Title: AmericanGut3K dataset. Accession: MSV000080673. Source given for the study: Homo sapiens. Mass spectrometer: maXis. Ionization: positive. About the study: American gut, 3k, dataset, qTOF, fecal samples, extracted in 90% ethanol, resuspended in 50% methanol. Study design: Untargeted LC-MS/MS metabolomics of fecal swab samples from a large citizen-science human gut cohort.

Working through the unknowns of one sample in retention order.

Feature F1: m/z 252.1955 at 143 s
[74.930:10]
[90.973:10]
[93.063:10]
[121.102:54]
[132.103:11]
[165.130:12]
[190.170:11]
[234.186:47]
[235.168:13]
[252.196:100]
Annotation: The ion is C15H26NO2+.

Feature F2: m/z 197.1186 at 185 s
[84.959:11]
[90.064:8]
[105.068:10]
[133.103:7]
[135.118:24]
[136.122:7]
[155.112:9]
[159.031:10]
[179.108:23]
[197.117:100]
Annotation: The ion is C11H17O3+. This scan alone may not settle the call.

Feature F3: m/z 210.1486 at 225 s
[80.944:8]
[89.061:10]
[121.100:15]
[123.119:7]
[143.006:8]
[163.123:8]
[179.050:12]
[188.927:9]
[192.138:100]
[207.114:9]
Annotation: Likely formula C12H19NO2 ([M+H]+, ion C12H20NO2+). Confidence 0.78.
Peak assignments: 121.100: C9H13+ (loss of C3H7NO2) | 192.138: C12H18NO+ (loss of H2O)

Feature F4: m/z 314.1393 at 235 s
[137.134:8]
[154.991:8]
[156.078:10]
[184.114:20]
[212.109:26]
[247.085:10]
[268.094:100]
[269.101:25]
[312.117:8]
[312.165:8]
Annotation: The ion is C18H20NO4+. This scan alone may not settle the call.

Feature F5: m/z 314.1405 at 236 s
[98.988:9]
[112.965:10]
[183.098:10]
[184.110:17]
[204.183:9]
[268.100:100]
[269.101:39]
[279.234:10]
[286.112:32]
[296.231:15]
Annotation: Best ion formula, uncertain: C18H20NO4+. Some main peaks are unassigned, so the spectrum may be mixed.

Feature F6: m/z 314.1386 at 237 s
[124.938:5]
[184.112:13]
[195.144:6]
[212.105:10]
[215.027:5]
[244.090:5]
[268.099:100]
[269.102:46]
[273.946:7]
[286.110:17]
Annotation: The ion is C18H20NO4+. This scan alone may not settle the call.

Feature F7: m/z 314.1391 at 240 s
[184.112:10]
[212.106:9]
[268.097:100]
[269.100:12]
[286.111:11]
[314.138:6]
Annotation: Likely Coumarin 314, CCOC(=O)c1cc2cc3c4c(c2oc1=O)CCCN4CCC3 (C18H19NO4, [M+H]+). Class: Coumarins and derivatives. Confidence 0.90.
Possible structures for C18H19NO4 [M+H]+ (probability): 0.90 Coumarin 314, CCOC(=O)c1cc2cc3c4c(c2oc1=O)CCCN4CCC3 | 0.10 none of these
Peak assignments: 184.112: C13H14N+ | 212.106: C14H14NO+ | 268.097: C16H14NO3+ (loss of C2H6O) | 314.138: C18H20NO4+ (precursor)

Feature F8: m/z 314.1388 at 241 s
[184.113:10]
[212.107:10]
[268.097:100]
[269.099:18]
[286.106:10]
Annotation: Likely Coumarin 314, CCOC(=O)c1cc2cc3c4c(c2oc1=O)CCCN4CCC3 (C18H19NO4, [M+H]+). Class: Coumarins and derivatives. Confidence 0.89.
Possible structures for C18H19NO4 [M+H]+ (probability): 0.89 Coumarin 314, CCOC(=O)c1cc2cc3c4c(c2oc1=O)CCCN4CCC3 | 0.11 none of these
Peak assignments: 212.107: C14H14NO+ | 268.097: C16H14NO3+ (loss of C2H6O) | 286.106: C16H16NO4+ (loss of C2H4)
